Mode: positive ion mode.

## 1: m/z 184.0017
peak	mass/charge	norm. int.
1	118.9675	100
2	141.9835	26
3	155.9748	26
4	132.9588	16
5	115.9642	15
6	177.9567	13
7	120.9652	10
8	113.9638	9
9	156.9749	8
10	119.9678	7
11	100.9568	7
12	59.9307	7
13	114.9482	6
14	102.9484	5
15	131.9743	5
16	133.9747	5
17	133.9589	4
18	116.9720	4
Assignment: Reads as inorganic or metal-containing ion. Estimated probability 0.80. RT = 11.8 min

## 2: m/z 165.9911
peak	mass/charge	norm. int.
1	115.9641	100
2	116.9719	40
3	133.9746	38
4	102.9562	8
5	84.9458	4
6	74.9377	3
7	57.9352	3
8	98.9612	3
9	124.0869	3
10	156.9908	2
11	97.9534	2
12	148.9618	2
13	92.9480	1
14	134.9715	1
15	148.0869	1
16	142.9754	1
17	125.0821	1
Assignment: Reads as inorganic or metal-containing ion. Estimated probability 0.80. RT = 11.8 min

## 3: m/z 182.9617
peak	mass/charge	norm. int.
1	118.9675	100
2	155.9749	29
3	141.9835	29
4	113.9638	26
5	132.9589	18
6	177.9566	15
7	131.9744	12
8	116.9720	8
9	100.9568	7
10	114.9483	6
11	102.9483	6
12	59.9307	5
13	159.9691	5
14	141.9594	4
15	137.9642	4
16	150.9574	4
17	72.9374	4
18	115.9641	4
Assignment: Reads as inorganic or metal-containing ion. Estimated probability 0.80. RT = 11.9 min

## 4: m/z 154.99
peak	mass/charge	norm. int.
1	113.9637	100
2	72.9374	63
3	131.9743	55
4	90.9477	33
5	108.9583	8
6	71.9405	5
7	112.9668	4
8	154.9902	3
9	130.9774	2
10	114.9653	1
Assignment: Reads as inorganic or metal-containing ion. Estimated probability 0.80. RT = 11.9 min

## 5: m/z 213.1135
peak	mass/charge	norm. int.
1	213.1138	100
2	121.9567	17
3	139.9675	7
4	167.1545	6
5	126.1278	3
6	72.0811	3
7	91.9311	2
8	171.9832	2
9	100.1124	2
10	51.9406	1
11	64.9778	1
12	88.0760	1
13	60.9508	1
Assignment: Reads as inorganic or metal-containing ion. This scan alone may not settle the call. Estimated probability 0.78. RT = 11.8 min

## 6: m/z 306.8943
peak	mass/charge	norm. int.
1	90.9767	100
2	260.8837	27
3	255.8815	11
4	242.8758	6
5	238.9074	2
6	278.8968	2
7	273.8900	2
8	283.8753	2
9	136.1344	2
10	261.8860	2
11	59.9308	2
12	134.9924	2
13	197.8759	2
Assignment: Reads as inorganic or metal-containing ion. Estimated probability 0.80. RT = 11.9 min

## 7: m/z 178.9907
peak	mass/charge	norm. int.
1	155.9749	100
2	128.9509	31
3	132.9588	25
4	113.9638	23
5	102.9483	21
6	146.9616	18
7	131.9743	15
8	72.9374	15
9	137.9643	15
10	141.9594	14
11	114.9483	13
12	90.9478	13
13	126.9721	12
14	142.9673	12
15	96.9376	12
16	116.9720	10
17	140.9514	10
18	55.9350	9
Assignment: Reads as inorganic or metal-containing ion. Estimated probability 0.80. RT = 11.9 min

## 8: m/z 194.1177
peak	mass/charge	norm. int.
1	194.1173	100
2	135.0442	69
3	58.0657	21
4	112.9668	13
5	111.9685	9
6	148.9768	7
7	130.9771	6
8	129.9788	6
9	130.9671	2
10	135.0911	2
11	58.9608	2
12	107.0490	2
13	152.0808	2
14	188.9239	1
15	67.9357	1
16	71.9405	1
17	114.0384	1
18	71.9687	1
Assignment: By mass alone: 58.0657 C3H8N+. RT = 11.9 min

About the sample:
Sample origin: Mus musculus
Mass spectrometer: Q Exactive
Preparation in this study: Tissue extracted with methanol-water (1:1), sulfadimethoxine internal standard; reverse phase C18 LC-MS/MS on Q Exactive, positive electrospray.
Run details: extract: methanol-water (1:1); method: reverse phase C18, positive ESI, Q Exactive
Dataset: ABX 3D Mouse Plates 1-16
Repository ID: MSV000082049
